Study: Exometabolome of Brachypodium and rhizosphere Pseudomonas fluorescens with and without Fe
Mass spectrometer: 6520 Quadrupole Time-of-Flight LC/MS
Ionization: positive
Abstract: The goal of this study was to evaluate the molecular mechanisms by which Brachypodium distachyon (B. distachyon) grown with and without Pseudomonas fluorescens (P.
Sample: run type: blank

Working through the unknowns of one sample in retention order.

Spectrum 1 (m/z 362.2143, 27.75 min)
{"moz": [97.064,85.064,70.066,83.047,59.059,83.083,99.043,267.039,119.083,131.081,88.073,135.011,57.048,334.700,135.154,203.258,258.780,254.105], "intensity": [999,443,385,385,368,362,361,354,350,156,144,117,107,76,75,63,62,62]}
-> Ion formula probably C17H32NO7+.

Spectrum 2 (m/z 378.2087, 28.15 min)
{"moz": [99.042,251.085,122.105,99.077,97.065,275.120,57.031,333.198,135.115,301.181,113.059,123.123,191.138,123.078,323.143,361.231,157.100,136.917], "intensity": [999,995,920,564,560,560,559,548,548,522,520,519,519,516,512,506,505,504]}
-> The ion is C17H32NO8+. This scan alone may not settle the call. Much of the strong signal is not assigned to this ion.

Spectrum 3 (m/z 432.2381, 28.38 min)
{"moz": [119.084,135.078,120.086,107.085,295.113,164.074,287.161,87.039,294.211,90.091,137.094,93.066,147.061,123.113,111.079,223.090,155.109,111.041], "intensity": [999,370,129,104,59,59,59,57,56,55,54,54,53,53,52,52,52,52], "annotation": ["C9H11+","","","C8H11+","","","C18H23O3+ (loss of C6H11NO3)","","","","C9H13O+","","","","C7H11O+","","",""]}
-> Ion C24H34NO6+, likely [M+NH4]+ of C24H30O6; structure open. This scan alone may not settle the call. (p = 0.76).
Chance of each structure for C24H30O6 [M+NH4]+: Eplerenone, COC(=O)C1C=C2CC(=O)CCC2(C)C23OC2CC2(C)C(CCC24CCC(=O)O4)C13 (0.06); Dimethyldibenzylidene sorbitol, Cc1ccc(C2OC3COC(c4ccc(C)c(C)c4)OC3C(C(O)CO)O2)cc1C (0.04); CCc1ccc(C2OC3COC(c4ccc(CC)cc4)OC3C(C(O)CO)O2)cc1 (0.03); none of these (0.87)

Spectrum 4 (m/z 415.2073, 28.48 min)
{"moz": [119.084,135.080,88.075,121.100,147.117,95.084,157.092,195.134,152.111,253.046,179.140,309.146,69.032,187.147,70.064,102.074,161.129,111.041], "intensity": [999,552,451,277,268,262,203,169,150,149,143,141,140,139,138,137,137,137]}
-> Low-mass fragments fit 121.100 C9H13+, 119.084 C9H11+, 95.084 C7H11+, 88.075 C4H10NO+, 70.064 C4H8N+.

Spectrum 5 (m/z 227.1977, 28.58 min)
{"moz": [109.099,69.070,121.099,55.054,97.100,95.085,56.963,83.085,55.017,123.116,70.072,119.083,71.086,133.015,111.042,170.105,107.082,171.112], "intensity": [999,628,523,517,276,263,260,259,257,254,253,253,251,249,249,245,236,198], "annotation": ["C8H13+ (loss of C6H14O2)","C5H9+ (loss of C9H18O2)","C9H13+ (loss of C5H14O2)","C4H7+ (loss of C10H20O2)","C7H13+ (loss of C7H14O2)","C7H11+ (loss of C7H16O2)","","C6H11+ (loss of C8H16O2)","C3H3O+ (loss of C11H24O)","C9H15+ (loss of C5H12O2)","","","","","","","",""]}
-> Ion C14H27O2+, likely [M+H]+ of C14H26O2; structure open. (p = 0.78)

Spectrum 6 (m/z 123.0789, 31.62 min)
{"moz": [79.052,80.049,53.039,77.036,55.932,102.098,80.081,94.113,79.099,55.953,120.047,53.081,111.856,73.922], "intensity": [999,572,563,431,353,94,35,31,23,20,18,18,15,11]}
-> Ion formula probably C8H11O+. This scan alone may not settle the call. Much of the strong signal is not assigned to this ion.

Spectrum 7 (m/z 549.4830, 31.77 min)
{"moz": [57.069,69.069,109.099,55.054,81.069,71.084,83.084,121.099,85.063,111.116,110.101,251.159,97.100,85.099,106.021,335.178,58.073,146.999], "intensity": [999,752,648,627,443,442,416,308,296,174,174,169,166,162,161,161,159,154], "annotation": ["C4H9+","C5H9+","C8H13+","C4H7+","C6H9+","C5H11+","C6H11+","C9H13+","","C8H15+","","","C7H13+","","","","",""]}
-> Ion C35H65O4+, likely [M+H-H2O]+ of C35H66O5; structure open. Likely class: Glycerolipids. This scan alone may not settle the call. (p = 0.87)

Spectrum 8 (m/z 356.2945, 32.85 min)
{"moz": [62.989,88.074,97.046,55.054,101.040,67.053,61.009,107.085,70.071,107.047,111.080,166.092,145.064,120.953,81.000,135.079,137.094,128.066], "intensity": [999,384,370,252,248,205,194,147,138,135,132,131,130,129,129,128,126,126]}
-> Low-mass fragments fit 107.085 C8H11+, 88.074 C4H10NO+, 67.053 C5H7+, 55.054 C4H7+.

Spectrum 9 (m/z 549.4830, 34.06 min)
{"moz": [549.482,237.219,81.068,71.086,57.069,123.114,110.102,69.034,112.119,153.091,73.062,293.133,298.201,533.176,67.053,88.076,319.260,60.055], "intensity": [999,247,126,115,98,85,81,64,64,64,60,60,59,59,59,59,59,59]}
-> The ion is C35H65O4+. This scan alone may not settle the call.

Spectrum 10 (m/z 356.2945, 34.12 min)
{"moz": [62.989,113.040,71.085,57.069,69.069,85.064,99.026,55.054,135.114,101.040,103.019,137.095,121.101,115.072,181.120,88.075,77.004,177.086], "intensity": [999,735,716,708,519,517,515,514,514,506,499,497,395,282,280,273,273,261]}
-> Ranked ion formulas (unconfirmed): C21H42NOS+, score 0.64. If right, neutral C21H41NOS, [M+H]+. If C21H42NOS+: assigned ions: 137.095 C9H13O+, 121.101 C9H13+, 113.040 C6H9S+, 101.040 C5H9S+, 99.026 C5H7S+, 88.075 C4H10NO+, 85.064 C5H9O+, 77.004 C2H5OS+, 71.085 C5H11+, 69.069 C5H9+, 62.989 CH3OS+, 57.069 C4H9+, 55.054 C4H7+.

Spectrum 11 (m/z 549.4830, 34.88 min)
{"moz": [57.069,109.100,83.084,55.054,137.128,97.101,71.086,81.068,69.067,79.054,67.053,149.130,95.084,107.086,325.120,95.048,137.093,131.084], "intensity": [999,386,364,326,306,278,267,266,241,236,228,210,153,149,147,145,143,142], "annotation": ["C4H9+","C8H13+","C6H11+","C4H7+","","C7H13+","C5H11+","","","C6H7+","C5H7+","","C7H11+","","","C6H7O+","","C10H11+"]}
-> Ion C35H65O4+, likely [M+H-H2O]+ of C35H66O5; structure open. This scan alone may not settle the call. (p = 0.90)

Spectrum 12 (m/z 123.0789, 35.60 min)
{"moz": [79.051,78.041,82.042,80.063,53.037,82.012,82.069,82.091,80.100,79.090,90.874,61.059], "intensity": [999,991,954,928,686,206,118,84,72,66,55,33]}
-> The ion is C8H11O+. This scan alone may not settle the call. Much of the strong signal is not assigned to this ion.

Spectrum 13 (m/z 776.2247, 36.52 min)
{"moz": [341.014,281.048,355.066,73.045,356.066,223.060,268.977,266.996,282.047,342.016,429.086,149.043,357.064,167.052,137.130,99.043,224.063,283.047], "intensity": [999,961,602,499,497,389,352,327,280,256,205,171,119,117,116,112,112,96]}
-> No confident match or formula.

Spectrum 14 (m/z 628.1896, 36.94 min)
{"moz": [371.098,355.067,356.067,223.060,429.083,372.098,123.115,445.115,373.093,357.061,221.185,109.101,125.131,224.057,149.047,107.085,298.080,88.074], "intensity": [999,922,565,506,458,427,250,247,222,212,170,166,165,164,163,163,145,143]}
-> Likely siloxane background ion. (p = 0.95)

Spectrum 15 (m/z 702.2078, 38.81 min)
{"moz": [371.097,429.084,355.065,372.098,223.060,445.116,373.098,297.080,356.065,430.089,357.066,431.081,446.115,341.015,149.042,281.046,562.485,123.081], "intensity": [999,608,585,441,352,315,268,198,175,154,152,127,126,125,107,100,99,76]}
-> Likely siloxane background ion. (p = 0.95)

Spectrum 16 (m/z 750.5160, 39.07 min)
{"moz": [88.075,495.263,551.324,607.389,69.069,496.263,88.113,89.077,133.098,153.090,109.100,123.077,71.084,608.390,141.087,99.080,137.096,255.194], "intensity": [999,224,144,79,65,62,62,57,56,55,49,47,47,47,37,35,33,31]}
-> Low-mass fragments fit 88.075 C4H10NO+, 69.069 C5H9+.
